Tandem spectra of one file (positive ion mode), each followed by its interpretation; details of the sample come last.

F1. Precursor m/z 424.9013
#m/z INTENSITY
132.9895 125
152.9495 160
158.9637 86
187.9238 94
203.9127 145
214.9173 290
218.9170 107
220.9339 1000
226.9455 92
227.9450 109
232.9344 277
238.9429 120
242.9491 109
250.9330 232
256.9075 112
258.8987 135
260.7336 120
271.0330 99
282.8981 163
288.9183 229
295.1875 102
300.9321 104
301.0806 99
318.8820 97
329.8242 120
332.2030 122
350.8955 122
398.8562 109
Reads as inorganic or metal-containing ion. A better scan would help confirm this. Estimated probability 0.54. It comes off at 13.3 min.

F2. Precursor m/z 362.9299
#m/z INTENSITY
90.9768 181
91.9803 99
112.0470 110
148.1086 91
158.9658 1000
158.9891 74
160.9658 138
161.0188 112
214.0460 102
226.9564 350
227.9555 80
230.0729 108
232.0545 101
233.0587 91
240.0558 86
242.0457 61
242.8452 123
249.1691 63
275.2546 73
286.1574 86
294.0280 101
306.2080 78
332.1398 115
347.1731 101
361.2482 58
Reads as inorganic or metal-containing ion. A better scan would help confirm this. Estimated probability 0.78. It comes off at 12.0 min.

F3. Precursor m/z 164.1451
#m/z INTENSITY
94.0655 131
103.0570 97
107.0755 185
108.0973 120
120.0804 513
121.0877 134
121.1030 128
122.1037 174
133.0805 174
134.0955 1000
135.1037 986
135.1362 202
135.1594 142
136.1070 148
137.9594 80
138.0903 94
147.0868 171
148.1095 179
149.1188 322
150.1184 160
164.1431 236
Likely formula C11H17N ([M+H]+, ion C11H18N+). A better scan would help confirm this. Estimated probability 0.78. It comes off at 12.6 min.
Peak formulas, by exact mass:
- 94.0655 C6H8N+ (loss of C5H10)
- 120.0804 C8H10N+ (loss of C3H8)
- 134.0955 C9H12N+ (loss of C2H6)
- 164.1431 C11H18N+ precursor

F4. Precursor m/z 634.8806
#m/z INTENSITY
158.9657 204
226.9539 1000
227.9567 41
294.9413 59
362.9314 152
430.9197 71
Reads as inorganic or metal-containing ion. Estimated probability 0.80. It comes off at 12.8 min.

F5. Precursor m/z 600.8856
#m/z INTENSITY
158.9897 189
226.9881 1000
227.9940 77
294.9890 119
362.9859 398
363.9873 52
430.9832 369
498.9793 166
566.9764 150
Reads as inorganic or metal-containing ion. Estimated probability 0.80. It comes off at 13.1 min.

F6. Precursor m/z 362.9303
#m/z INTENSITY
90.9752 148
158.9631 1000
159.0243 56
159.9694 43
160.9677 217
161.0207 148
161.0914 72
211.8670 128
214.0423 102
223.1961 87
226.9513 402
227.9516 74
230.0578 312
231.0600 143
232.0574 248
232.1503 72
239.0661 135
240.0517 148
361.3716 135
Reads as inorganic or metal-containing ion. A better scan would help confirm this. Estimated probability 0.73. It comes off at 12.5 min.

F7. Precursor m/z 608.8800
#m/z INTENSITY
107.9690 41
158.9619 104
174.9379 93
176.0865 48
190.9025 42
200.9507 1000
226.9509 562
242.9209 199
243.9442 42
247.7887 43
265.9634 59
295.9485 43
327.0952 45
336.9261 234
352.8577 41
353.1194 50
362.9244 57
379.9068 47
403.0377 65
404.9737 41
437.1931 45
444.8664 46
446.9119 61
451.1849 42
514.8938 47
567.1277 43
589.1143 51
Reads as inorganic or metal-containing ion. A better scan would help confirm this. Estimated probability 0.77. It comes off at 13.2 min.

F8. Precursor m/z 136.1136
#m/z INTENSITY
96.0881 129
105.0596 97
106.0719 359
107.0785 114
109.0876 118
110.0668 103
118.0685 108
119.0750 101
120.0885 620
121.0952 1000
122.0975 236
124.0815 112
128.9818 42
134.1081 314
Composition C9H14N+; not identified further. A better scan would help confirm this. Much of the strong signal is not assigned to this ion. It comes off at 13.1 min.

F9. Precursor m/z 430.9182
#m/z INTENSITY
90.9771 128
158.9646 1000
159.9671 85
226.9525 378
Reads as inorganic or metal-containing ion. Estimated probability 0.80. It comes off at 12.6 min.

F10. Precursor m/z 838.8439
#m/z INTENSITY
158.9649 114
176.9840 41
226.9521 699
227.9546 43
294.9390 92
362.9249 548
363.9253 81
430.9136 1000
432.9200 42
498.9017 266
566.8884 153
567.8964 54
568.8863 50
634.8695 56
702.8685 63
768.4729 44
Reads as salt cluster ion (C12H8O20F6Na11+). Estimated probability 0.89. It comes off at 12.6 min.

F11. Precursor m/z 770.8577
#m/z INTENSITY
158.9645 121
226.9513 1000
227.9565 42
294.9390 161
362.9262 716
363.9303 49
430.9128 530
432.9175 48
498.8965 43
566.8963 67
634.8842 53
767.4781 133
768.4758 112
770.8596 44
Reads as salt cluster ion (C11H7O18F6Na10+). Estimated probability 0.90. It comes off at 12.0 min.

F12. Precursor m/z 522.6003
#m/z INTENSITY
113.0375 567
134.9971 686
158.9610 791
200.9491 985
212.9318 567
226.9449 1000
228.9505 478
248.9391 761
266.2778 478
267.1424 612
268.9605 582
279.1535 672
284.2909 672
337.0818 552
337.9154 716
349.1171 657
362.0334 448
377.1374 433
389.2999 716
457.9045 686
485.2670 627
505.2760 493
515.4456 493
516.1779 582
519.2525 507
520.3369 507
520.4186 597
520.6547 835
Best ion formula, uncertain: C36H76N+. A better scan would help confirm this. It comes off at 12.2 min.

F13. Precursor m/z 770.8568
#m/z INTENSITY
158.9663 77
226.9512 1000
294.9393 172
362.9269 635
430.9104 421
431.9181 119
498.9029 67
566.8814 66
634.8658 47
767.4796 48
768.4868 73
Reads as salt cluster ion (C11H7O18F6Na10+). Estimated probability 0.90. It comes off at 12.6 min.

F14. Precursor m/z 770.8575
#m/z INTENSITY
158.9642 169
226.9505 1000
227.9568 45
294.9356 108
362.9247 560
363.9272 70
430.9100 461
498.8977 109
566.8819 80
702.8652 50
Reads as salt cluster ion (C11H7O18F6Na10+). Estimated probability 0.90. It comes off at 13.2 min.

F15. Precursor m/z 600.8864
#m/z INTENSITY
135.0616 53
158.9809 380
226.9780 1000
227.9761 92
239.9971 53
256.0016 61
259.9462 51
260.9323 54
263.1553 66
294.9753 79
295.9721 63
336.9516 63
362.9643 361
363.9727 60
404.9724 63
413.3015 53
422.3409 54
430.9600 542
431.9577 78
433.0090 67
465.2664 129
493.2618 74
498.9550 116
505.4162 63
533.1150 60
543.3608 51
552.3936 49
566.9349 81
Reads as inorganic or metal-containing ion. A better scan would help confirm this. Estimated probability 0.54. It comes off at 12.7 min.

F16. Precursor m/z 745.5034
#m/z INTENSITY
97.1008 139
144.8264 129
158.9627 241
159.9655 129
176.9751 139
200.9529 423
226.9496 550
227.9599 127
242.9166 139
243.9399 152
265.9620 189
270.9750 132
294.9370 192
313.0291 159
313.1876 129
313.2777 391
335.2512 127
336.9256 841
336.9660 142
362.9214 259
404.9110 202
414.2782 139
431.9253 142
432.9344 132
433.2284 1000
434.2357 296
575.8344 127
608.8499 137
Best ion formula, uncertain: C38H75NaO10P+. A better scan would help confirm this. Much of the strong signal is not assigned to this ion. It comes off at 12.1 min.

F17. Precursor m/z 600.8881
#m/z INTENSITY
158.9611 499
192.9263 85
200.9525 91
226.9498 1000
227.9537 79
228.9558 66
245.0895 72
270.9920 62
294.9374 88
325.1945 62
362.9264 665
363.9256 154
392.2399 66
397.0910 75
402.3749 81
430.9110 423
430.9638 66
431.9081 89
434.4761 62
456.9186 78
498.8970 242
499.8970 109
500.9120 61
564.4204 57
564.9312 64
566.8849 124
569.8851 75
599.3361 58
Reads as inorganic or metal-containing ion. A better scan would help confirm this. Estimated probability 0.68. It comes off at 12.1 min.

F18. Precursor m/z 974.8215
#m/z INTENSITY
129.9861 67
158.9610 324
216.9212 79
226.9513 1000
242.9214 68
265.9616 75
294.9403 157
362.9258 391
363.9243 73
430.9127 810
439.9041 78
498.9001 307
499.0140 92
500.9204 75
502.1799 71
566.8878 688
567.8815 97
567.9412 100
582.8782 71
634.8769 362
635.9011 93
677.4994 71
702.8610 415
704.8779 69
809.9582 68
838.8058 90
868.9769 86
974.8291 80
Reads as salt cluster ion (C14H14O28Na15+). Estimated probability 0.65. It comes off at 12.7 min.

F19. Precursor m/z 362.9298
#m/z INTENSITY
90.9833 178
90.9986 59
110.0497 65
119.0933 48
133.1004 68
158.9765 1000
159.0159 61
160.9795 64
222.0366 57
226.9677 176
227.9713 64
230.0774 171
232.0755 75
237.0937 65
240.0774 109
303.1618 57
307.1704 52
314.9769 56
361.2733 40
Reads as inorganic or metal-containing ion. A better scan would help confirm this. Estimated probability 0.67. It comes off at 13.0 min.

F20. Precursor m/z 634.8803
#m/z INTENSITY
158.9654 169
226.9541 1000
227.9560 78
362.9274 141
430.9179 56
Reads as inorganic or metal-containing ion. Estimated probability 0.80. It comes off at 12.3 min.

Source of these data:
Source given for the study: Scleractinia
Instrument: maXis
Preparation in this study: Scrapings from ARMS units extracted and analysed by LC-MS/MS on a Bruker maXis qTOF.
Material: ARMS unit scrapings
Setting: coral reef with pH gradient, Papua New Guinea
Method: maXis qTOF LC-MS
Data set: Papua New Guinea pH gradient ARMS
MassIVE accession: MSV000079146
